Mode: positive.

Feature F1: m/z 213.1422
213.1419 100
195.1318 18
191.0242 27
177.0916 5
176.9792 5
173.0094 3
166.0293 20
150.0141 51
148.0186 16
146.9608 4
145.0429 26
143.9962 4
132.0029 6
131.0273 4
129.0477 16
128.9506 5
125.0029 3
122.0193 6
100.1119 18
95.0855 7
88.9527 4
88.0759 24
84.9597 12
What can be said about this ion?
Neutral losses: H2O to 195.1318. Fragments with one fitting formula: 100.1119 C6H14N+, 95.0855 C7H11+. tR 521 s.

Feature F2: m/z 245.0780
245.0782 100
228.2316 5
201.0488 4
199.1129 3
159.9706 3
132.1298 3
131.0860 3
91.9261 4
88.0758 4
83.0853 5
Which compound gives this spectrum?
Ion formula probably C12H14NaO4+. This scan alone may not settle the call. tR 522 s.

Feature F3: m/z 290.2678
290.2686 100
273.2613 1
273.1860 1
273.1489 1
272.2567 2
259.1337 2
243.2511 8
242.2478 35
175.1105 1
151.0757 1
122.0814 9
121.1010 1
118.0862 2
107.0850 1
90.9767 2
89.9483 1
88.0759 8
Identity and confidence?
Likely formula C16H35NO3 ([M+H]+, ion C16H36NO3+). Likely class: Organonitrogen compounds. tR 523 s.
Chance of each structure for C16H35NO3 [M+H]+: N,N-bis(2-hydroxyethyl)dodecan-1-amine oxide, CCCCCCCCCCCC[N+]([O-])(CCO)CCO: 0.46; other: 0.54
Assigned peaks: m/z 290.2686 precursor; m/z 272.2567 C16H34NO2+ loss of H2O; m/z 242.2478 C15H32NO+ loss of CH4O2; m/z 122.0814 C4H12NO3+; m/z 118.0862 C5H12NO2+; m/z 88.0759 C4H10NO+

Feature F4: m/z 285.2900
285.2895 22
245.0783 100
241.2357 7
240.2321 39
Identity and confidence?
The ion is C17H37N2O+. This scan alone may not settle the call. Some main peaks are unassigned, so the spectrum may be mixed. tR 524 s.

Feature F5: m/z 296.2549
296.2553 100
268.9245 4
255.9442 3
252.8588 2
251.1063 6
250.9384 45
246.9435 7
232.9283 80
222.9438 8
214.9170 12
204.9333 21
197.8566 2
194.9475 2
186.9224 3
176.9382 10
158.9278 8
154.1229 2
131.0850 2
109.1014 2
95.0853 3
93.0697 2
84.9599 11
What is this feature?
Reads as inorganic or metal-containing ion. tR 524 s.

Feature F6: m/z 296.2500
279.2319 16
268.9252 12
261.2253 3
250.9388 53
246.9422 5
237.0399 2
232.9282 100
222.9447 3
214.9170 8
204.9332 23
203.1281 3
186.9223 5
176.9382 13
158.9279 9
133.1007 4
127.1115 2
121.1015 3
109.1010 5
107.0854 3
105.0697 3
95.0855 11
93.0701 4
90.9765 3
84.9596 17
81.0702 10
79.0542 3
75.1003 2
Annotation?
Reads as inorganic or metal-containing ion. tR 531 s.

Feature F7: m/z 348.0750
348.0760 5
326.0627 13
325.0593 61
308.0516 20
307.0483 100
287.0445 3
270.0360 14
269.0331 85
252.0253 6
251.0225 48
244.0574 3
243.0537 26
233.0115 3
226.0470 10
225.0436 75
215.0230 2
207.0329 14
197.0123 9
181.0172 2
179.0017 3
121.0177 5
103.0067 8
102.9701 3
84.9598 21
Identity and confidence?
Reads as metal adduct ion. tR 535 s.

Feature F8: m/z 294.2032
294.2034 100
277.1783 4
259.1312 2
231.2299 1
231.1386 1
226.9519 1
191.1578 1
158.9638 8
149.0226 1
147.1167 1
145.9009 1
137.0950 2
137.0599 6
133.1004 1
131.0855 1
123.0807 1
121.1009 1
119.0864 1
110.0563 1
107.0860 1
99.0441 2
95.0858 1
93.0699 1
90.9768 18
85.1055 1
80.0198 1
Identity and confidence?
Ion formula probably C15H29NNaO3+. This ion alone may not settle the call. tR 535 s.

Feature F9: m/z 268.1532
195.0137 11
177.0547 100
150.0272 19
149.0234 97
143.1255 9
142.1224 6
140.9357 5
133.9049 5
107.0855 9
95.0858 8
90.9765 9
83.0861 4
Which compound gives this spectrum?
Likely formula C14H18O4 ([M+NH4]+, ion C14H22NO4+). Some main peaks are unassigned, so the spectrum may be mixed. tR 537 s.

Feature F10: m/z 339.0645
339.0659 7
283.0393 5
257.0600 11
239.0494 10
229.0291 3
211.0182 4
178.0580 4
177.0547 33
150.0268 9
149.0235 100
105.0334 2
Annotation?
Probably not a sample metabolite as such: calcium adduct ion, CaC16H15N2O4+. tR 537 s.

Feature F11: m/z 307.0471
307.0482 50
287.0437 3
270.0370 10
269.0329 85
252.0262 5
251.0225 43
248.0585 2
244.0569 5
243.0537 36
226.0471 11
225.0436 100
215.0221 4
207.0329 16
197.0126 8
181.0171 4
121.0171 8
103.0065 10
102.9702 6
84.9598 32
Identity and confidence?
Reads as metal adduct ion. tR 537 s.

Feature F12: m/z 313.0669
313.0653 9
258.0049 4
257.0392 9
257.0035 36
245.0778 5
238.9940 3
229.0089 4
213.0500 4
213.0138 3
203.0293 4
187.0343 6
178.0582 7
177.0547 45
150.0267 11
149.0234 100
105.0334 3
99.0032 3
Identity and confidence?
Formula candidates: C12H13N2O8+, score 0.48. Neutral losses: C4H8 to 257.0035. tR 538 s.

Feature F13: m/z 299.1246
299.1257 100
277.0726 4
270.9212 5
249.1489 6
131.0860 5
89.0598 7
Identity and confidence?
Ion formula probably C16H20NaO4+. tR 542 s.

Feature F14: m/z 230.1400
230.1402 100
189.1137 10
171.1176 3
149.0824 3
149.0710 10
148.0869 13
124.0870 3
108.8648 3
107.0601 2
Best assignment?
Ion formula probably C12H16N5+. tR 543 s.
Assigned peaks: m/z 230.1402 precursor; m/z 189.1137 C10H13N4+ loss of C2H3N; m/z 149.0824 C7H9N4+ loss of C5H7N; m/z 148.0869 C8H10N3+ loss of C4H6N2; m/z 124.0870 C6H10N3+; m/z 107.0601 C6H7N2+

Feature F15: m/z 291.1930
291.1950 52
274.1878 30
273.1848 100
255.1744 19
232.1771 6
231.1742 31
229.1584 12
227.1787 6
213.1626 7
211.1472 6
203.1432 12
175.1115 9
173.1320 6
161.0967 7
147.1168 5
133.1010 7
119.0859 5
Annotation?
Ion formula probably C18H27O3+. This scan alone may not settle the call. tR 543 s.
Assigned peaks: m/z 291.1950 precursor; m/z 273.1848 C18H25O2+ loss of H2O; m/z 255.1744 C18H23O+ loss of 2 H2O; m/z 231.1742 C16H23O+ loss of C2H4O2; m/z 229.1584 C16H21O+ loss of C2H6O2; m/z 227.1787 C17H23+ loss of CH2O2 + H2O; m/z 213.1626 C16H21+ loss of C2H6O3; m/z 211.1472 C16H19+ loss of C2H8O3; m/z 203.1432 C14H19O+ loss of C4H8O2; m/z 175.1115 C12H15O+; m/z 173.1320 C13H17+; m/z 161.0967 C11H13O+; m/z 147.1168 C11H15+; m/z 133.1010 C10H13+; m/z 119.0859 C9H11+

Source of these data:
Source given for the study: environmental samples
Instrument: Q Exactive
Study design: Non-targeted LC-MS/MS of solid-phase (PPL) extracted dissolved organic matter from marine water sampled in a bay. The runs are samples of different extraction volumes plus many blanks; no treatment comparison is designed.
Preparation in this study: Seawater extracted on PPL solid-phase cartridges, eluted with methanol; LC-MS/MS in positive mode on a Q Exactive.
Method: positive mode
Material: seawater dissolved organic matter
Extract: PPL solid-phase extraction
Project: Marine DOM Hawaii K-Bay Survey
